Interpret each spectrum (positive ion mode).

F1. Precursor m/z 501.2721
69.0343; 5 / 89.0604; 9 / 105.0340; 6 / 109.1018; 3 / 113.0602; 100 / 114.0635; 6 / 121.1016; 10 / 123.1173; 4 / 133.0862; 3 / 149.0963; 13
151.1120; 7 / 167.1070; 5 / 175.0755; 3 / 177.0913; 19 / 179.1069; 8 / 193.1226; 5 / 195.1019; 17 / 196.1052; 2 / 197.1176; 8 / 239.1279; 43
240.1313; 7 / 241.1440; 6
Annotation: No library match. Tentative formulas, best first: C25H41O10+ (92% of fragment height). Small ions: 121.1016 C9H13+, 113.0602 C6H9O2+, 89.0604 C4H9O2+, 69.0343 C4H5O+. Observed at 838 s.

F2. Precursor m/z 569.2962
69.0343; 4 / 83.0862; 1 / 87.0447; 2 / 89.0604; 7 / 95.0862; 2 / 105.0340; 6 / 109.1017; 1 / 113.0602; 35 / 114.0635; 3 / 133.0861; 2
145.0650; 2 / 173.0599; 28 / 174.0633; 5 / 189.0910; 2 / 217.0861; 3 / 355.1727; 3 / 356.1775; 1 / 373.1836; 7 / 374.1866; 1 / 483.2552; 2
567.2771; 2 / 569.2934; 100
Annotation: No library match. No formula scored well. Small ions: 113.0602 C6H9O2+, 89.0604 C4H9O2+, 69.0343 C4H5O+. Observed at 840 s.

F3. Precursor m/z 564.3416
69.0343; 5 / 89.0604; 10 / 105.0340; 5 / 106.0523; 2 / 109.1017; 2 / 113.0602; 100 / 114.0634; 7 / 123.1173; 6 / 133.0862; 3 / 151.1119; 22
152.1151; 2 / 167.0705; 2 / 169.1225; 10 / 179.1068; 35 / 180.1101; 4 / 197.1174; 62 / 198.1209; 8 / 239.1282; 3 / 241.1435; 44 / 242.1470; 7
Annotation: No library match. No formula scored well. Small ions: 123.1173 C9H15+, 113.0602 C6H9O2+, 89.0604 C4H9O2+. Observed at 840 s.

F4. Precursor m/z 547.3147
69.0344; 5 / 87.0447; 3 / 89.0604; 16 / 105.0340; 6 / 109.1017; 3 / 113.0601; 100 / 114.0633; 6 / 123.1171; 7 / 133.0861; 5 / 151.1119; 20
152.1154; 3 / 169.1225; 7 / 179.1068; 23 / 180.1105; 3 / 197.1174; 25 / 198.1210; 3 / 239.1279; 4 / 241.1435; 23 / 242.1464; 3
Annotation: Tentative composition C27H47O11+. Confidence 0.51. Observed at 840 s.
Peaks: m/z 69.0344 C4H5O+; m/z 89.0604 C4H9O2+; m/z 105.0340 C7H5O+; m/z 113.0601 C6H9O2+; m/z 123.1171 C9H15+; m/z 151.1119 C10H15O+; m/z 169.1225 C10H17O2+; m/z 179.1068 C11H15O2+; m/z 197.1174 C11H17O3+; m/z 241.1435 C13H21O4+

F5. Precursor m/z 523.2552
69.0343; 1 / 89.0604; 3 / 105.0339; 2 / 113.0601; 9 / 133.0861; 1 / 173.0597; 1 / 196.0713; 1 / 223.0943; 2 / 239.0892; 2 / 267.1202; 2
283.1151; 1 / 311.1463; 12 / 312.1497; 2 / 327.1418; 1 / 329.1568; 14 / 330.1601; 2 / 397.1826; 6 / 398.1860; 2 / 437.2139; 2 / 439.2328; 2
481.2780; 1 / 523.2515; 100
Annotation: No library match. No formula scored well. Small ions: 113.0601 C6H9O2+, 89.0604 C4H9O2+, 69.0343 C4H5O+. Observed at 840 s.

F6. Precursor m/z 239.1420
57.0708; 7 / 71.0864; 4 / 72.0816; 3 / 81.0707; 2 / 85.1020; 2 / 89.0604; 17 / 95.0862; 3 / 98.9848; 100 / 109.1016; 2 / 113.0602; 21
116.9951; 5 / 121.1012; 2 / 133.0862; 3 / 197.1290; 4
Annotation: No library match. No formula scored well. Small ions: 89.0604 C4H9O2+, 57.0708 C4H9+. Observed at 841 s.

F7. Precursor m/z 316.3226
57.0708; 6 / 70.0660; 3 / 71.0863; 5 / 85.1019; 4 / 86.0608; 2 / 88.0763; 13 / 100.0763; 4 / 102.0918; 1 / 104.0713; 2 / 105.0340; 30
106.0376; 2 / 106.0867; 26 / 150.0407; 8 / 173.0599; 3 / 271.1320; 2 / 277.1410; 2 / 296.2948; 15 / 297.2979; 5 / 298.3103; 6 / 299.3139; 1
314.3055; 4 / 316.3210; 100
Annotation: Ion C19H42NO2+, likely [M+H]+ of C19H41NO2; structure open. Confidence 0.82. Observed at 841 s.
Ranked candidates: 2-[2-hydroxyethyl(pentadecyl)amino]ethanol, CCCCCCCCCCCCCCCN(CCO)CCO as [M+H]+, p=0.38; FA 19:0, CCCCCCCCCCCCCCCCCCC(=O)O as [M+NH4]+, p=0.14; Methyl stearate, CCCCCCCCCCCCCCCCCC(=O)OC as [M+NH4]+, p=0.10; not listed, p=0.38
Peaks: m/z 57.0708 C4H9+; m/z 70.0660 C4H8N+; m/z 71.0863 C5H11+; m/z 85.1019 C6H13+; m/z 86.0608 C4H8NO+; m/z 88.0763 C4H10NO+; m/z 100.0763 C5H10NO+; m/z 102.0918 C5H12NO+; m/z 104.0713 C4H10NO2+; m/z 106.0867 C4H12NO2+; m/z 298.3103 C19H40NO+ loss of H2O; m/z 316.3210 precursor

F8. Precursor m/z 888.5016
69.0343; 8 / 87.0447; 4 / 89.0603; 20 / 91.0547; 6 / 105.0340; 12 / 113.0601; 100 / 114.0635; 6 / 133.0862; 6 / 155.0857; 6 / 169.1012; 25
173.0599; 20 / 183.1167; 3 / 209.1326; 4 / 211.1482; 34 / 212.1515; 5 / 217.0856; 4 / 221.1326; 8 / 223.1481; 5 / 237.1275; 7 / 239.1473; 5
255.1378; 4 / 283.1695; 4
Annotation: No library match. No formula scored well. Small ions: 169.1012 C13H13+, 155.0857 C12H11+, 113.0601 C6H9O2+, 91.0547 C7H7+, 89.0603 C4H9O2+, 69.0343 C4H5O+. Observed at 841 s.

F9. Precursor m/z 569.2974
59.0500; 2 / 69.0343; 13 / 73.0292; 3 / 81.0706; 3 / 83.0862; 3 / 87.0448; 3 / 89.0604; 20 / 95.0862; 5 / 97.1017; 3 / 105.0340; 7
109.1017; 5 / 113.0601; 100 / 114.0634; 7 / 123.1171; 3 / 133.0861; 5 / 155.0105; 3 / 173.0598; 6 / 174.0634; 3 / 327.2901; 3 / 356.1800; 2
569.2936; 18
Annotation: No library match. No formula scored well. Small ions: 113.0601 C6H9O2+, 89.0604 C4H9O2+, 69.0343 C4H5O+. Observed at 842 s.

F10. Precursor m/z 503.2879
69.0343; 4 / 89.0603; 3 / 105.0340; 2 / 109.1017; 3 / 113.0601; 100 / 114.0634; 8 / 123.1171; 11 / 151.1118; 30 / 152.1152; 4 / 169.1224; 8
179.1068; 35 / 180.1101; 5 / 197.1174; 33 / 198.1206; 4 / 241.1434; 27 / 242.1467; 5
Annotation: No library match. No formula scored well. Small ions: 123.1171 C9H15+, 113.0601 C6H9O2+. Observed at 844 s.

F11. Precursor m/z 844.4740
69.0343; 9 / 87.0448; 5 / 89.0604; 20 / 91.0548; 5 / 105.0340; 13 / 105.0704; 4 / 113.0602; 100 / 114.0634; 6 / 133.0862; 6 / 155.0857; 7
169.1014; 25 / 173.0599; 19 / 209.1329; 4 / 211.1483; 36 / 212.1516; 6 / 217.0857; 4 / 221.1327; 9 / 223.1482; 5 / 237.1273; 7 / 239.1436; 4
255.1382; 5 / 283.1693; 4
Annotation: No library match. No formula scored well. Small ions: 169.1014 C13H13+, 155.0857 C12H11+, 113.0602 C6H9O2+, 89.0604 C4H9O2+, 69.0343 C4H5O+. Observed at 845 s.

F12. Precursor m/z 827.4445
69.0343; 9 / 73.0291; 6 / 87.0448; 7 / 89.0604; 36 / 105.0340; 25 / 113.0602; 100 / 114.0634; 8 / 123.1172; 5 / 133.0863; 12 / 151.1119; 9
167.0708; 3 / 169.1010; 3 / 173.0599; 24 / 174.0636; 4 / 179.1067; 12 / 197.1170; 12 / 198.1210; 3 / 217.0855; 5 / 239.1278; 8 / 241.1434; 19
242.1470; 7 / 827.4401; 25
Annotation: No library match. No formula scored well. Small ions: 113.0602 C6H9O2+, 89.0604 C4H9O2+, 87.0448 C4H7O2+, 73.0291 C3H5O2+, 69.0343 C4H5O+. Observed at 845 s.

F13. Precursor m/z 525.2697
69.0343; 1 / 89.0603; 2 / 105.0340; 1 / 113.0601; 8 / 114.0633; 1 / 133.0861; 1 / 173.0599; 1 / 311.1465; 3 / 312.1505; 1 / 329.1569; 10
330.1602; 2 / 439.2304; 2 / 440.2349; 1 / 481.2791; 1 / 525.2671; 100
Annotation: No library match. No formula scored well. Losses from the precursor: CO2 to 481.2791. Small ions: 113.0601 C6H9O2+, 89.0603 C4H9O2+, 69.0343 C4H5O+. Observed at 845 s.

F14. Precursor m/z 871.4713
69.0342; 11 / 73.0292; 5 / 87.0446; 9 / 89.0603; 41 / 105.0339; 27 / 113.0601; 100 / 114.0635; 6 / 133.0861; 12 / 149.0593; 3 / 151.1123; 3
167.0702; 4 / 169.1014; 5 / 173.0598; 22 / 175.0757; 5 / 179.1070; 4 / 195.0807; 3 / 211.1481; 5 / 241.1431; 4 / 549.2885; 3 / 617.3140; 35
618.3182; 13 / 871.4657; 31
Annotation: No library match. No formula scored well. Small ions: 169.1014 C13H13+, 89.0603 C4H9O2+, 87.0446 C4H7O2+, 69.0342 C4H5O+. Observed at 846 s.

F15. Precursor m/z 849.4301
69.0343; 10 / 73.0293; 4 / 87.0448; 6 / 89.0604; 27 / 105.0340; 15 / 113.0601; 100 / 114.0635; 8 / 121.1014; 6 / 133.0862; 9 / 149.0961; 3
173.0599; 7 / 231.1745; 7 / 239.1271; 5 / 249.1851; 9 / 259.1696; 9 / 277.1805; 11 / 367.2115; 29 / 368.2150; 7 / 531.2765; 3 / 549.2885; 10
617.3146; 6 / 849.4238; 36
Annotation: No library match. No formula scored well. Small ions: 121.1014 C9H13+, 113.0601 C6H9O2+, 89.0604 C4H9O2+, 87.0448 C4H7O2+, 69.0343 C4H5O+. Observed at 847 s.

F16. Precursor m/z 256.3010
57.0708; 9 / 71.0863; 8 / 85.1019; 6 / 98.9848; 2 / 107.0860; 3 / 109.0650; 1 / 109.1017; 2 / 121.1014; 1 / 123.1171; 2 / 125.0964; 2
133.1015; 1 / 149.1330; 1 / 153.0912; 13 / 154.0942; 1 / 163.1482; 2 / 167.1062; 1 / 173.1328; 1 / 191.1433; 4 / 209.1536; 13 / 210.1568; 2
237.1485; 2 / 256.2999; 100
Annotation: Tentative composition C17H38N+. Observed at 847 s.

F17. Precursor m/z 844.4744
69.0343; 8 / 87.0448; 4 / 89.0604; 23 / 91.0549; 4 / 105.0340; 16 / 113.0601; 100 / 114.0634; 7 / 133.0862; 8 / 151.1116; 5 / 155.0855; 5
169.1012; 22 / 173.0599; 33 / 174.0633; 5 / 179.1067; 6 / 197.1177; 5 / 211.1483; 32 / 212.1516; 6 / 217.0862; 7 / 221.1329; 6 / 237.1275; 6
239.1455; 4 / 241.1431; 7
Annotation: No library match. No formula scored well. Small ions: 169.1012 C13H13+, 155.0855 C12H11+, 113.0601 C6H9O2+, 89.0604 C4H9O2+, 69.0343 C4H5O+. Observed at 848 s.

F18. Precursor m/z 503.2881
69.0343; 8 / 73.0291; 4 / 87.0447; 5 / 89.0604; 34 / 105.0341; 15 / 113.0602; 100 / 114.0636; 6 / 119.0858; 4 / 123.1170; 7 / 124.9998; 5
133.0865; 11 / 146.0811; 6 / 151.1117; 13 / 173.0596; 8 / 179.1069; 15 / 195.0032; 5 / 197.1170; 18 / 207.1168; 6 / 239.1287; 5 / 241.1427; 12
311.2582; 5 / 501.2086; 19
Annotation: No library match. No formula scored well. Small ions: 146.0811 C6H12NO3+, 123.1170 C9H15+, 113.0602 C6H9O2+, 89.0604 C4H9O2+, 87.0447 C4H7O2+, 69.0343 C4H5O+. Observed at 849 s.

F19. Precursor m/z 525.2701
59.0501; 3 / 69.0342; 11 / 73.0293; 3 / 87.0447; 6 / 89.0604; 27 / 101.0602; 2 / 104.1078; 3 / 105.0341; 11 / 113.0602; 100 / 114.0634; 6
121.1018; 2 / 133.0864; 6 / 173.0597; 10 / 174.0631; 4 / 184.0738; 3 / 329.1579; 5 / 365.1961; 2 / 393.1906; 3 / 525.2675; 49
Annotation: Tentative composition C27H41O10+. Confidence 0.51. Observed at 849 s.
Peaks: m/z 69.0342 C4H5O+; m/z 87.0447 C4H7O2+; m/z 89.0604 C4H9O2+; m/z 105.0341 C7H5O+; m/z 113.0602 C6H9O2+; m/z 173.0597 C11H9O2+; m/z 525.2675 precursor

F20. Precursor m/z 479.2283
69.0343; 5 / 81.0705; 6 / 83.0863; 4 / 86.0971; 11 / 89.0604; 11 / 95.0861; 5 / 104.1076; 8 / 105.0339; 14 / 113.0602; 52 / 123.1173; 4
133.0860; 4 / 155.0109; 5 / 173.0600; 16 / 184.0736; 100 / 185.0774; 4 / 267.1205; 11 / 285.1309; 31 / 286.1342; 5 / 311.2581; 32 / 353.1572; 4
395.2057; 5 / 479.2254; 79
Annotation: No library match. No formula scored well. Small ions: 113.0602 C6H9O2+, 104.1076 C5H14NO+, 89.0604 C4H9O2+, 86.0971 C5H12N+, 81.0705 C6H9+, 69.0343 C4H5O+. Observed at 850 s.

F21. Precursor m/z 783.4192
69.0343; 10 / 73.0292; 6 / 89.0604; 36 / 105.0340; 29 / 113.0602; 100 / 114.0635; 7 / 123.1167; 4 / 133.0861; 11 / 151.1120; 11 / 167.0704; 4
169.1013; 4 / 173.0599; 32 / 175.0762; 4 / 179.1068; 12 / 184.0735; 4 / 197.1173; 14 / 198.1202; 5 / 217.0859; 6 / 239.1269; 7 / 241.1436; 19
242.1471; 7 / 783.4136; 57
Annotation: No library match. No formula scored well. Small ions: 113.0602 C6H9O2+, 89.0604 C4H9O2+, 73.0292 C3H5O2+, 69.0343 C4H5O+. Observed at 850 s.

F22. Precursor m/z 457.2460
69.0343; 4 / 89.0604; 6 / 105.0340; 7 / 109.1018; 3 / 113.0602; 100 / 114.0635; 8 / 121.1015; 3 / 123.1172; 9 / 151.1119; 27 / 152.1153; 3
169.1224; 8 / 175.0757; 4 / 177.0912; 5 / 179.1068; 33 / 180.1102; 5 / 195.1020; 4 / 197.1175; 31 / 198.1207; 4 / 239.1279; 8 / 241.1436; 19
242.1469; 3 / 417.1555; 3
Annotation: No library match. Tentative formulas, best first: C24H33N4O5+ (84% of fragment height). Small ions: 123.1172 C9H15+, 113.0602 C6H9O2+, 89.0604 C4H9O2+. Observed at 850 s.

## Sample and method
Species: Theonella swinhoei
MS platform: Q Exactive
Study design: Extracts of whole Theonella swinhoei (yellow chemotype) sponge were compared with two Entotheonella-enriched cell fractions obtained by differential centrifugation. The aim is to link the sponge's polyketides and modified peptides to the Entotheonella symbiont.
Strain: yellow chemotype
Study: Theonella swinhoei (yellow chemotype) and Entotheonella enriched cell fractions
